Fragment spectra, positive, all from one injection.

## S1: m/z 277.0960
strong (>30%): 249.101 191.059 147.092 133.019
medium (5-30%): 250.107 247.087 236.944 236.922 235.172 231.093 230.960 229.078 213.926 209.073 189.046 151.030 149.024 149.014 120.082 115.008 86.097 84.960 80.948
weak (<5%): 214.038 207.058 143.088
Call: Likely calcium adduct ion: CaC10H21O6+. A better scan would help confirm this. Retention time: 1.7 min.

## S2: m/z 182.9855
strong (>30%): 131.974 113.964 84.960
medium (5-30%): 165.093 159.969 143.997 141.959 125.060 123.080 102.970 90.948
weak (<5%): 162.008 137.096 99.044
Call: Likely inorganic or metal-containing ion. Retention time: 1.7 min.

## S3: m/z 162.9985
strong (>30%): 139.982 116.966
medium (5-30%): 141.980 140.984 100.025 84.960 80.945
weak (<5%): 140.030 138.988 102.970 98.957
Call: Likely inorganic or metal-containing ion. Retention time: 1.7 min.

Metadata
Source: Zea mays with Bacillus subtilis
MS platform: Q-Exactive
Preparation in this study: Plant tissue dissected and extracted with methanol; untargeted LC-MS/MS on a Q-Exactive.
Material: corn plant tissue
Treatment: Bacillus subtilis inoculation
Extract: methanol
Title: Corn-Bacillus Interaction V
Accession: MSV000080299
